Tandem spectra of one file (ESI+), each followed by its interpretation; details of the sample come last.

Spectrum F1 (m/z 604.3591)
125.058:6 [C7H9O2+]
133.086:9 [C6H13O3+]
163.072:7
177.114:9
219.118:5 [C17H15+]
221.138:10 [C10H21O5+]
244.996:5
262.102:6
265.163:7 [C12H25O6+]
309.189:6 [C14H29O7+]
363.243:7
389.079:7
411.152:5
423.200:6
443.290:6
499.281:8
527.015:6
587.327:100 [C26H51O14+ loss of NH3]
588.326:19 [C25H50NO14+ loss of CH4]
589.334:16
591.361:25
604.352:75 [C26H54NO14+ precursor]
Identity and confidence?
Likely formula C26H50O14 ([M+NH4]+, ion C26H54NO14+). This scan alone may not settle the call. Confidence 0.76. tR 2.8 min.

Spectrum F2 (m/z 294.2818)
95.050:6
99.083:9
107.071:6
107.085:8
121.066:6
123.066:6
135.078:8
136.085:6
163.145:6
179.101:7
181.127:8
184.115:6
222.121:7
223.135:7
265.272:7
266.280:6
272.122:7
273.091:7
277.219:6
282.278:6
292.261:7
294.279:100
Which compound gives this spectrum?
Ion formula probably C19H36NO+. May be an in-source fragment. tR 5.0 min.

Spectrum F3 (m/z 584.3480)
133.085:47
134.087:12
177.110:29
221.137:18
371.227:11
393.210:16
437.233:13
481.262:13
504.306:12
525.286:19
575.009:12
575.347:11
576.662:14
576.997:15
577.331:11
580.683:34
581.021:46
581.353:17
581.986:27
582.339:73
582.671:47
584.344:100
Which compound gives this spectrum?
Ion formula probably C30H50NO10+. The call may need more than this one scan. tR 3.7 min.

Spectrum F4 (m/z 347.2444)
99.047:3
122.034:3
124.077:2
133.084:5 [C6H13O3+]
137.058:13
155.071:2
163.075:7
175.091:2
177.113:3
185.113:100 [C8H18NaO3+]
186.117:11
197.114:3
230.108:2
Identity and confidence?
Ion formula probably C16H36NaO6+. Confidence 0.87. tR 2.9 min.

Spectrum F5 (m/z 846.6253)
177.113:4
189.158:3
227.203:4
265.158:4 [C19H21O+]
283.263:95 [C18H35O2+]
284.267:27
285.266:5
299.171:4
311.292:4 [C20H39O2+]
355.896:4
405.243:3
478.666:3
762.003:6
829.589:9 [C46H86O10P+ loss of NH3]
830.593:7 [C45H85NO10P+ loss of CH4]
836.008:4
842.577:4
843.520:6
843.584:7
844.038:4
844.594:6
846.613:100 [C46H89NO10P+ precursor]
Identity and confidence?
Likely formula C46H85O10P ([M+NH4]+, ion C46H89NO10P+). This scan alone may not settle the call. Confidence 0.70. tR 7.5 min.

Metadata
Sample origin: Homo sapiens
Acquired on: maXis
Sample metadata: material: skin swab
Study: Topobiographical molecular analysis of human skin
